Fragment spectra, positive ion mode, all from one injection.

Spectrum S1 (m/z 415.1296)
317.153 (100, C14H25N2O4S+ from *CC(C)(C)C(O)C(=O)NCCC(=O)NCCSC(=O)CC), 159.059 (27, C6H11N2OS+), 142.086 (19, C7H12NO2+), 99.055 (17, C4H7N2O+), 70.065 (14, C4H8N+), 261.126 (12, C11H21N2O3S+), 132.048 (11, C5H10NOS+ from *NCCSC(=O)CC), 72.044 (10, C3H6NO+), 88.021 (10, C3H6NS+), 57.034 (9, C3H5O+)
ID: Likely CCC(=O)SCCNC(=O)CCNC(=O)C(O)C(C)(C)COP(=O)(O)O (C14H27N2O8PS, [M+H]+). Class: Carboxylic acids and derivatives. Estimated probability 0.77. Retention 3.8 min.
Ranked candidates for C14H27N2O8PS [M+H]+: CCC(=O)SCCNC(=O)CCNC(=O)C(O)C(C)(C)COP(=O)(O)O: 0.77; none of these: 0.23

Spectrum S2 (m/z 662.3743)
86.096 (100, C5H12N+), 70.065 (67, C4H8N+), 143.118 (56, C7H15N2O+), 72.081 (53, C4H10N+), 74.060 (32, C3H8NO+), 384.224 (26, C17H30N5O5+), 279.135 (25, C15H15N6+), 183.113 (25, C9H15N2O2+), 254.149 (24, C12H20N3O3+), 182.129 (22, C9H16N3O+)
ID: Ion formula probably C28H52N7O11+. Estimated probability 0.56. Retention 3.8 min.

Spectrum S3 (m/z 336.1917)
72.081 (100, C4H10N+), 143.118 (70, C7H15N2O+), 171.113 (34, C8H15N2O2+), 120.081 (33, C8H10N+), 166.086 (17, C9H12NO2+), 55.054 (5, C4H7+)
ID: [M+H]+ of C17H25N3O4; a weak lead is Ala-Val-Phe, CC(N)C(=O)NC(C(=O)NC(Cc1ccccc1)C(=O)O)C(C)C or something close to it. Class: Polypeptides. Estimated probability 0.53. Retention 3.8 min.
Ranked candidates for C17H25N3O4 [M+H]+: Ala-Val-Phe, CC(N)C(=O)NC(C(=O)NC(Cc1ccccc1)C(=O)O)C(C)C: 0.25; Val-Ala-Phe, CC(NC(=O)C(N)C(C)C)C(=O)NC(Cc1ccccc1)C(=O)O: 0.07; none of these: 0.68

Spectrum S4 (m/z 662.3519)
70.065 (100, C4H8N+), 86.096 (84, C5H12N+), 72.081 (78, C4H10N+), 183.112 (44, C9H15N2O2+), 384.225 (43, C17H30N5O5+), 279.134 (39), 182.128 (38, C9H16N3O+), 143.118 (32, C7H15N2O+), 129.102 (31, C6H13N2O+), 285.156 (28, C12H21N4O4+)
ID: C31H48N7O9+; most likely C31H47N7O9 as [M+H]+. No structure assigned. Estimated probability 0.84. Retention 3.9 min.
Ranked candidates for C31H47N7O9 [M+H]+: CC(C)C(NC(=O)C(N)CCC(N)=O)C(=O)NCC(=O)NC(C(=O)N1CCCC1C(=O)NC(Cc1ccc(O)cc1)C(=O)O)C(C)C (in silico): 0.19; none of these: 0.81

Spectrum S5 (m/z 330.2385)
72.081 (100, C4H10N+), 86.096 (57, C5H12N+), 185.165 (26, C10H21N2O+), 213.160 (19, C11H21N2O2+), 171.149 (17, C9H19N2O+), 199.144 (10, C10H19N2O2+), 55.054 (6, C4H7+), 231.170 (5, C11H23N2O3+ (loss of C5H9NO))
ID: [M+H]+ of C16H31N3O4; a weak lead is Val-Val-Ile, CCC(C)C(NC(=O)C(NC(=O)C(N)C(C)C)C(C)C)C(=O)O or something close to it. Class: Polypeptides. Estimated probability 0.53. Retention 3.9 min.
Ranked candidates for C16H31N3O4 [M+H]+: Val-Val-Ile, CCC(C)C(NC(=O)C(NC(=O)C(N)C(C)C)C(C)C)C(=O)O: 0.21; Val-Ile-Val, CCC(C)C(NC(=O)C(N)C(C)C)C(=O)NC(C(=O)O)C(C)C: 0.13; none of these: 0.66

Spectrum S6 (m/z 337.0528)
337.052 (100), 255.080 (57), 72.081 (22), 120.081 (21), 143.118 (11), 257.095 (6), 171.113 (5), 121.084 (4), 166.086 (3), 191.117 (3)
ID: Neutral losses: SO3 to 257.095. Small ions: 120.081 C8H10N+, 72.081 C4H10N+. Retention 3.9 min.

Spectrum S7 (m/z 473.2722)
86.096 (100, C5H12N+), 70.065 (43, C4H8N+), 229.093 (39, C8H13N4O4+), 84.081 (35, C5H10N+), 87.055 (25, C3H7N2O+), 129.102 (21, C6H13N2O+), 72.081 (20, C4H10N+), 342.176 (20, C14H24N5O5+), 184.072 (16, C7H10N3O3+), 142.061 (11, C5H8N3O2+)
ID: C20H37N6O7+; most likely C20H36N6O7 as [M+H]+. No structure assigned. Estimated probability 0.83. Retention 3.9 min.

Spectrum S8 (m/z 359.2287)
86.096 (100, C5H12N+), 200.139 (65, C9H18N3O2+), 228.134 (26, C10H18N3O3+), 155.118 (18, C8H15N2O+), 72.081 (15, C4H10N+), 141.102 (13, C7H13N2O+), 183.113 (12, C9H15N2O2+), 87.055 (8, C3H7N2O+), 69.070 (8, C5H9+), 98.023 (7, C4H4NO2+)
ID: [M+H]+ of C16H30N4O5; a weak lead is Asn-Leu-Ile, CCC(C)C(NC(=O)C(CC(C)C)NC(=O)C(N)CC(N)=O)C(=O)O or something close to it. Estimated probability 0.52. Retention 3.9 min.
Ranked candidates for C16H30N4O5 [M+H]+: Asn-Ile-Ile, CCC(C)C(NC(=O)C(NC(=O)C(N)CC(N)=O)C(C)CC)C(=O)O: 0.10; Asn-Ile-Leu, CCC(C)C(NC(=O)C(N)CC(N)=O)C(=O)NC(CC(C)C)C(=O)O: 0.04; Asn-Leu-Ile, CCC(C)C(NC(=O)C(CC(C)C)NC(=O)C(N)CC(N)=O)C(=O)O: 0.04; none of these: 0.82

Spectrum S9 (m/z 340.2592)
340.259 (100, C18H34N3O3+ (precursor)), 322.248 (52, C18H32N3O2+ (loss of H2O)), 114.091 (45, C6H12NO+), 96.081 (34, C6H10N+), 209.165 (33, C12H21N2O+), 100.112 (32, C6H14N+), 69.070 (19, C5H9+), 113.107 (16, C6H13N2+), 227.175 (13, C12H23N2O2+), 213.196 (10, C12H25N2O+)
ID: Likely O=C1CCCCCNC(=O)CCCCCNC(=O)CCCCCN1 (C18H33N3O3, [M+H]+). Class: Lactams. Estimated probability 0.73. Retention 3.9 min.
Ranked candidates for C18H33N3O3 [M+H]+: O=C1CCCCCNC(=O)CCCCCNC(=O)CCCCCN1: 0.73; none of these: 0.27

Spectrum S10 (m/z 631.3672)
86.096 (100, C5H12N+), 72.081 (77, C4H10N+), 171.112 (25, C8H15N2O2+), 143.118 (22, C7H15N2O+), 353.218 (20), 240.134 (19, C11H18N3O3+), 173.129 (16, C8H17N2O2+), 70.065 (15, C4H8N+), 371.227 (15, C16H35O9+), 84.081 (14, C5H10N+)
ID: Ion formula probably C28H51N6O10+. Another ion of the same compound would help confirm this. Estimated probability 0.58. Retention 4.0 min.

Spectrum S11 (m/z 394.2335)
136.076 (100, C8H10NO+), 72.081 (35, C4H10N+), 235.144 (35, C13H19N2O2+), 86.096 (25, C5H12N+), 120.081 (13, C8H10N+), 263.139 (13, C14H19N2O3+), 119.049 (8, C8H7O+), 249.160 (6, C14H21N2O2+), 179.034 (5, C9H7O4+), 104.053 (4)
ID: [M+H]+ of C20H31N3O5; a weak lead is Tyr-Val-Leu, CC(C)CC(NC(=O)C(NC(=O)C(N)Cc1ccc(O)cc1)C(C)C)C(=O)O or something close to it. Estimated probability 0.52. Retention 4.0 min.
Ranked candidates for C20H31N3O5 [M+H]+: Tyr-Val-Leu, CC(C)CC(NC(=O)C(NC(=O)C(N)Cc1ccc(O)cc1)C(C)C)C(=O)O: 0.25; Tyr-Val-Ile, CCC(C)C(NC(=O)C(NC(=O)C(N)Cc1ccc(O)cc1)C(C)C)C(=O)O: 0.07; none of these: 0.68

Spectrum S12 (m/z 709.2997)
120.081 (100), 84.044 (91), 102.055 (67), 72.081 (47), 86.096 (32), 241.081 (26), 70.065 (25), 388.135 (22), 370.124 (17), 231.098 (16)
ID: Small ions: 120.081 C8H10N+, 102.055 C4H8NO2+, 86.096 C5H12N+, 84.044 C4H6NO+, 72.081 C4H10N+, 70.065 C4H8N+. Retention 4.0 min.

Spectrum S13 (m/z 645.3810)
72.081 (100, C4H10N+), 86.096 (91, C5H12N+), 171.113 (36, C8H15N2O2+), 143.118 (33, C7H15N2O+), 254.149 (33, C12H20N3O3+), 385.244 (28), 367.233 (24), 74.060 (21, C3H8NO+), 187.144 (19, C9H19N2O2+), 272.160 (18, C12H22N3O4+)
ID: C29H53N6O10+; most likely C29H52N6O10 as [M+H]+. No structure assigned. Estimated probability 0.77. Retention 4.0 min.

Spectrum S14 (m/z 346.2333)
86.096 (100, C5H12N+), 187.144 (53, C9H19N2O2+), 215.139 (39, C10H19N2O3+), 74.060 (33, C3H8NO+), 233.149 (18, C10H21N2O4+), 142.123 (11, C8H16NO+), 132.102 (8, C6H14NO2+), 56.050 (7, C3H6N+), 101.071 (7, C4H9N2O+), 69.070 (5, C5H9+)
ID: [M+H]+ of C16H31N3O5; a weak lead is Thr-Leu-Ile, CCC(C)C(NC(=O)C(CC(C)C)NC(=O)C(N)C(C)O)C(=O)O or something close to it. Estimated probability 0.52. Retention 4.0 min.
Ranked candidates for C16H31N3O5 [M+H]+: Thr-Ile-Ile, CCC(C)C(NC(=O)C(NC(=O)C(N)C(C)O)C(C)CC)C(=O)O: 0.13; Thr-Ile-Leu, CCC(C)C(NC(=O)C(N)C(C)O)C(=O)NC(CC(C)C)C(=O)O: 0.07; Thr-Leu-Ile, CCC(C)C(NC(=O)C(CC(C)C)NC(=O)C(N)C(C)O)C(=O)O: 0.05; none of these: 0.75

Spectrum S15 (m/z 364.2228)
72.081 (100, C4H10N+), 171.149 (38, C9H19N2O+), 199.144 (26, C10H19N2O2+), 120.081 (9, C8H10N+), 55.054 (7, C4H7+), 166.086 (6, C9H12NO2+), 265.155 (5, C14H21N2O3+ (loss of C5H9NO))
ID: [M+H]+ of C19H29N3O4; probably Val-Val-Phe, CC(C)C(N)C(=O)NC(C(=O)NC(Cc1ccccc1)C(=O)O)C(C)C or a near isomer. Class: Polypeptides. Estimated probability 0.76. Retention 4.1 min.
Ranked candidates for C19H29N3O4 [M+H]+: Val-Val-Phe, CC(C)C(N)C(=O)NC(C(=O)NC(Cc1ccccc1)C(=O)O)C(C)C: 0.76; none of these: 0.24

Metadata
Source: Mus musculus
Acquired on: Q Exactive
Material: feces
Genotype: heterozygous Baat knockout
Extract: 70% methanol
Study: BAAT knockout mouse metabolome
Keywords: Mouse, bile acid, BAAT
